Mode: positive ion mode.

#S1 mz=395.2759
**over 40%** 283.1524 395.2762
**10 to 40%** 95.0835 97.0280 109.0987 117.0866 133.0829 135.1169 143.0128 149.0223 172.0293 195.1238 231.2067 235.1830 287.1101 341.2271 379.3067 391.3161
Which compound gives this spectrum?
Small ions: 135.1169 C10H15+. RT = 13.7 min

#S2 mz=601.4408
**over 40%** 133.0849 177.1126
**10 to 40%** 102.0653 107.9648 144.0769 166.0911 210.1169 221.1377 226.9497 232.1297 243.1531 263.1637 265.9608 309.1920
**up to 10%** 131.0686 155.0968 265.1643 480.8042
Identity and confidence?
Unknown. RT = 13.4 min

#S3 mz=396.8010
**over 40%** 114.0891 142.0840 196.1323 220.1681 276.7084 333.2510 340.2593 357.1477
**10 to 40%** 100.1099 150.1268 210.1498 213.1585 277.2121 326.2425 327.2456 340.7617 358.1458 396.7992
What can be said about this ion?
Small ions: 150.1268 C10H16N+, 100.1099 C6H14N+. RT = 9.6 min

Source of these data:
Organism or sample type: Xenorhabdus
Instrument: impact
Study design: UPLC-HRMS screen of 30 entomopathogenic bacterial strains of the genera Xenorhabdus and Photorhabdus. Culture extracts of each strain were measured alongside blanks and medium controls to compare their metabolite profiles.
Preparation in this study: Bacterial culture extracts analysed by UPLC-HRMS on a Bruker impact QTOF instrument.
Data set: Xenorhabdus Photorhabdus GoetheUni
